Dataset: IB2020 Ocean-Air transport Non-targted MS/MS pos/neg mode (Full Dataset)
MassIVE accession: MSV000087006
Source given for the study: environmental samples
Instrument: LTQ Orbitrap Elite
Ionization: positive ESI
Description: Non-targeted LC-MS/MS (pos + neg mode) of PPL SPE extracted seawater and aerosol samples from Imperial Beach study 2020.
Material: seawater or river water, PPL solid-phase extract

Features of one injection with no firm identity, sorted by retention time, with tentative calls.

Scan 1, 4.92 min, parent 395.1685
271.1313,9(C17H19O3+) 313.1405,12(C19H21O4+ (CH6O4 lost)) 317.1370,11(C18H21O5+ (C2H6O3 lost)) 331.1530,16 335.1474,10(C18H23O6+ (C2H4O2 lost)) 349.1635,12 359.1470,13(C20H23O6+ (2 H2O lost)) 377.1586,18 377.2388,10 395.1662,100(C20H27O8+ (precursor))
Annotation: C20H27O8+; most likely C20H26O8 as [M+H]+. No structure assigned. This scan alone may not settle the call. Estimated probability 0.77.

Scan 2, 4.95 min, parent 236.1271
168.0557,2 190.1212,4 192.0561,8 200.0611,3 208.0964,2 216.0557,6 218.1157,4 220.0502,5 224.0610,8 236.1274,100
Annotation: C13H18NO3+; most likely C13H17NO3 as [M+H]+. No structure assigned.

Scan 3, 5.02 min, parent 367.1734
203.1047,15(C13H15O2+) 261.1455,17 285.1478,19 289.1409,18(C17H21O4+ (C2H6O3 lost)) 303.1572,29(C18H23O4+ (CH2O2 + H2O lost)) 321.1719,15 331.1519,33(C19H23O5+ (2 H2O lost)) 349.1239,24 349.1634,36 367.1704,100(C19H27O7+ (precursor))
Annotation: C19H27O7+; most likely C19H26O7 as [M+H]+. No structure assigned. Estimated probability 0.84.

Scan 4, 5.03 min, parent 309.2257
59.0486,100(C3H7O+) 117.0902,63(C6H13O2+) 175.1318,11(C9H19O3+) 245.1153,14 249.1090,11 263.1230,15 273.1104,13 281.1543,9 291.1196,21 291.1558,9
Annotation: Likely PPG (5), CC(O)COC(C)COC(C)COC(C)COC(C)CO or a close isomer (C15H32O6, [M+H]+). Class: Organooxygen compounds. Estimated probability 0.76.
Candidates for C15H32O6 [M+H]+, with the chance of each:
PPG (5), CC(O)COC(C)COC(C)COC(C)COC(C)CO (42%)
something else (58%)

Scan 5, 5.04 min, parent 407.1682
301.1411,7(C18H21O4+) 315.1563,8(C19H23O4+ (C2H4O4 lost)) 325.1401,8 343.1508,14(C20H23O5+ (CH2O2 + H2O lost)) 347.1463,7(C19H23O6+ (C2H4O2 lost)) 361.1622,13(C20H25O6+ (CH2O2 lost)) 371.1448,12 389.1558,20(C21H25O7+ (H2O lost)) 389.1947,7 407.1672,100(C21H27O8+ (precursor))
Annotation: C21H27O8+; most likely C21H26O8 as [M+H]+. No structure assigned. Estimated probability 0.76.

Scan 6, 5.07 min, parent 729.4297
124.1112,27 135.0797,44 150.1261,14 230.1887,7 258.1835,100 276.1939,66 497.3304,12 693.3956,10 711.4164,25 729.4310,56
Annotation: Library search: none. No formula scored well. Losses from the precursor: H2O to 711.4164. By mass alone: 135.0797 C9H11O+, 124.1112 C8H14N+.

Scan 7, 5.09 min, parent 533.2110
122.0591,28(C7H8NO+) 136.0746,35(C8H10NO+) 164.0695,99(C9H10NO2+) 166.0851,79(C9H12NO2+) 194.0798,100(C10H12NO3+) 222.0744,68(C11H12NO4+) 274.1048,46(C15H16NO4+) 316.1156,53(C17H18NO5+) 334.1259,45(C17H20NO6+) 427.1821,45(C23H27N2O6+)
Annotation: C26H33N2O10+; most likely C26H32N2O10 as [M+H]+. No structure assigned. Class: Carboxylic acids and derivatives. Estimated probability 0.78.
Candidates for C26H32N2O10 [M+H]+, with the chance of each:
COC(=O)CN(CC(=O)OC)c1ccccc1OCCOc1ccccc1N(CC(=O)OC)CC(=O)OC (41%)
something else (59%)

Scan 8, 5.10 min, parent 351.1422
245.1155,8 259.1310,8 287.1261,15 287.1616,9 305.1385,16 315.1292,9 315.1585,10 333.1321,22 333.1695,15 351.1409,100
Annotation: C18H23O7+; most likely C18H22O7 as [M+H]+. No structure assigned.

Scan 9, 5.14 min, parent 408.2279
304.0359,4 354.2391,5 390.2179,100(C23H33ClNO2+ (H2O lost))
Annotation: C23H35ClNO3+; most likely C23H34ClNO3 as [M+H]+. No structure assigned. This scan alone may not settle the call. Estimated probability 0.75.
Candidates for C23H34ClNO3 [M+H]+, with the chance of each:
Pinnarine, CC1=CCC2CCCC3(CCCC3C(C)C=CC(O)C=C(Cl)CCOC1=O)N2 (8%)
CCCCCC(O)c1ccc(N2CCC(Cl)C2CC=CCCCC(=O)O)cc1 (6%)
something else (86%)

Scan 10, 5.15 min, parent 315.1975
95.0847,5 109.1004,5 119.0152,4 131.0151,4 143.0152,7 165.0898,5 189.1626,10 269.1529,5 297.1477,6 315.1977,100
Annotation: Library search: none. No formula scored well. By mass alone: 109.1004 C8H13+, 95.0847 C7H11+.

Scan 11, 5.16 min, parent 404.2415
176.0724,2 340.1564,2 342.2770,3 344.2199,50(C21H30NO3+ (C2H4O2 lost)) 358.1648,4 368.1495,2 386.1560,6 386.2027,5 386.2689,3 404.2397,100(C23H34NO5+ (precursor))
Annotation: The ion is C23H34NO5+. This scan alone may not settle the call. Estimated probability 0.97.

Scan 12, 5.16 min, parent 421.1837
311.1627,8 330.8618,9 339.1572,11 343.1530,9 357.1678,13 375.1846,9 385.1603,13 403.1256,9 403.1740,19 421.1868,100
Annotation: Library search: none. No formula scored well. Losses from the precursor: CH2O2 + H2O to 357.1678.

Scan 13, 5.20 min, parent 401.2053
74.0595,4(C3H8NO+) 135.0798,6(C9H11O+) 161.0953,5(C11H13O+) 173.0952,11(C12H13O+) 234.1113,72(C13H16NO3+) 235.1146,7 401.2042,100(C22H29N2O5+ (precursor))
Annotation: C22H29N2O5+; most likely C22H28N2O5 as [M+H]+. No structure assigned. Estimated probability 0.87.
Candidates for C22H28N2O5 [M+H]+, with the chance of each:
CC(Cc1ccc(OCC2CNC(=O)O2)cc1)NCC(O)COc1ccccc1 (in silico) (20%)
something else (80%)

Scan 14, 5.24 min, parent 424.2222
152.0696,7(C8H10NO2+) 234.1475,24(C14H20NO2+) 388.2024,9 406.2120,100(C23H33ClNO3+ (H2O lost)) 407.2156,7 424.2235,20(C23H35ClNO4+ (precursor))
Annotation: C23H35ClNO4+; most likely C23H34ClNO4 as [M+H]+. No structure assigned. This scan alone may not settle the call. Estimated probability 0.83.

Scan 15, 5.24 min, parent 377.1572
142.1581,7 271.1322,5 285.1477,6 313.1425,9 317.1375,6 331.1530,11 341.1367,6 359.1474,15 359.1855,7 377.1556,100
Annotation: C20H25O7+; most likely C20H24O7 as [M+H]+. No structure assigned.

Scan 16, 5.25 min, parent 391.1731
285.1469,7(C18H21O3+) 299.1266,7(C18H19O4+ (C3H8O3 lost)) 309.1470,7(C20H21O3+ (CH6O4 lost)) 327.1576,13(C20H23O4+ (CH2O2 + H2O lost)) 345.1315,7(C19H21O6+ (C2H6O lost)) 345.1683,13(C20H25O5+ (CH2O2 lost)) 355.1524,8(C21H23O5+ (2 H2O lost)) 373.1250,7 373.1633,21 391.1715,100(C21H27O7+ (precursor))
Annotation: C21H27O7+; most likely C21H26O7 as [M+H]+. No structure assigned. Estimated probability 0.91.

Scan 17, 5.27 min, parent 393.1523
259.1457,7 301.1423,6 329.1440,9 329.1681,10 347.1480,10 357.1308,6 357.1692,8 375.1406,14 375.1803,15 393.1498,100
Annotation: The ion is C20H25O8+.

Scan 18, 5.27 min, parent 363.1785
271.1316,10(C17H19O3+ (C3H8O3 lost)) 299.1273,11 299.1630,17(C19H23O3+ (CH2O2 + H2O lost)) 303.1589,11 317.1388,16 317.1716,15(C19H25O4+ (CH2O2 lost)) 327.1589,14 345.1320,18 345.1689,28 363.1788,100(C20H27O6+ (precursor))
Annotation: C20H27O6+; most likely C20H26O6 as [M+H]+. No structure assigned. Estimated probability 0.94.

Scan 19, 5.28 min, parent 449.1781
325.1418,6(C20H21O4+) 367.1520,5(C22H23O5+ (CH6O4 lost)) 385.1616,9(C22H25O6+ (CH2O2 + H2O lost)) 387.1750,6 403.1706,6 405.1870,6(C22H29O7+ (CO2 lost)) 413.1520,6 431.1639,15 431.2072,6 449.1749,100(C23H29O9+ (precursor))
Annotation: Best ion formula, uncertain: C23H29O9+. This scan alone may not settle the call. Estimated probability 0.90.

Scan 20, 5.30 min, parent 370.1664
67.0536,8(C5H7+) 84.0437,51(C4H6NO+) 94.0644,12(C6H8N+) 109.0639,10(C7H9O+) 118.0312,10(C4H8NOS+) 127.0745,25(C7H11O2+) 128.0520,100(C6H10NS+) 184.0780,17(C9H14NOS+) 310.1454,8(C16H24NO3S+ (C2H4O2 lost)) 370.1646,9(C18H28NO5S+ (precursor))
Annotation: C18H28NO5S+; most likely C18H27NO5S as [M+H]+. No structure assigned. Estimated probability 0.84.

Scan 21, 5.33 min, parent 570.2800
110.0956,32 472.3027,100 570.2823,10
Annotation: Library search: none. Tentative formulas, best first: C28H45NO9P+, score 0.72. The first would be C28H44NO9P as [M+H]+. If C28H45NO9P+: fragments: 472.3027 C28H42NO5+, 110.0956 C7H12N+. Losses from the precursor: H3PO4 to 472.3027.

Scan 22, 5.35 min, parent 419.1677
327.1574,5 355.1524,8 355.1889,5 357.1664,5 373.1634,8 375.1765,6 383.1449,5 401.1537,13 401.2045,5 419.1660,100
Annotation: Best ion formula, uncertain: C22H27O8+. This scan alone may not settle the call.

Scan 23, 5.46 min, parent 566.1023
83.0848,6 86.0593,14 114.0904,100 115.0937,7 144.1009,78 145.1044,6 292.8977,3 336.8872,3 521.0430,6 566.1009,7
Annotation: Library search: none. No formula scored well. By mass alone: 144.1009 C7H14NO2+, 114.0904 C6H12NO+, 86.0593 C4H8NO+, 83.0848 C6H11+.

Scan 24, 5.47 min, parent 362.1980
110.0592,6(C6H8NO+) 118.0491,6(C4H8NO3+) 192.0678,12(C7H14NO3S+) 210.0783,9(C7H16NO4S+) 280.1890,10(C16H26NO3+ (CH6O2S lost)) 298.1995,100(C16H28NO4+ (CH4OS lost)) 299.2028,25 344.1865,6(C17H30NO4S+ (H2O lost)) 362.1933,22(C17H32NO5S+ (precursor))
Annotation: Best ion formula, uncertain: C17H32NO5S+. This scan alone may not settle the call. Estimated probability 0.79.

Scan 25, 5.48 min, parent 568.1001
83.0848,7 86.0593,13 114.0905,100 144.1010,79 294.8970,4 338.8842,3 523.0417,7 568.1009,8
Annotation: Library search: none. No formula scored well. By mass alone: 144.1010 C7H14NO2+, 114.0905 C6H12NO+, 86.0593 C4H8NO+, 83.0848 C6H11+.

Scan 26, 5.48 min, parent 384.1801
98.0956,12(C6H12N+) 116.1061,9(C6H14NO+) 142.0851,2(C7H12NO2+) 160.0959,1(C7H14NO3+) 283.1420,2 303.1556,1 320.1812,24(C16H27NNaO4+ (CH4OS lost)) 334.1557,1 366.1776,3 384.1798,100(C17H31NNaO5S+ (precursor))
Annotation: Best ion formula, uncertain: C17H31NNaO5S+. This ion alone may not settle the call. Estimated probability 0.78.

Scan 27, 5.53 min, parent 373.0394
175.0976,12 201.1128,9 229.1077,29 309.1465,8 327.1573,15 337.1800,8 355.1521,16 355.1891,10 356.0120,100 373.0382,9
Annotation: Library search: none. Tentative formulas, best first: C11H15N2NaO9P+, score 0.21. Losses from the precursor: NH3 to 356.0120.

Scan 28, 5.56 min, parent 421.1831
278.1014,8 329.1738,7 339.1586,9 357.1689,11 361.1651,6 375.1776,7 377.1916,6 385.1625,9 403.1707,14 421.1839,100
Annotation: C22H29O8+; most likely C22H28O8 as [M+H]+. No structure assigned.

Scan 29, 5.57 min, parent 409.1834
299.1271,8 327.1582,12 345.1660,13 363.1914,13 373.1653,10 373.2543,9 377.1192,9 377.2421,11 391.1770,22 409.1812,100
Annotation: Best ion formula, uncertain: C21H29O8+.

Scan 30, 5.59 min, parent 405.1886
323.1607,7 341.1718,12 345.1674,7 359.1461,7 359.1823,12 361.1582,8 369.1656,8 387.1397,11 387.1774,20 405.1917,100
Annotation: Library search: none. Tentative formulas, best first: C22H29O7+, score 0.92. The first would be C22H28O7 as [M+H]+. If C22H29O7+: main product ions: 387.1774 C22H27O6+, 359.1823 C21H27O5+, 359.1461 C20H23O6+, 345.1674 C20H25O5+, 341.1718 C21H25O4+. Losses from the precursor: H2O to 387.1774, 2 H2O to 369.1656, CH2O2 to 359.1823, CH2O2 + H2O to 341.1718.
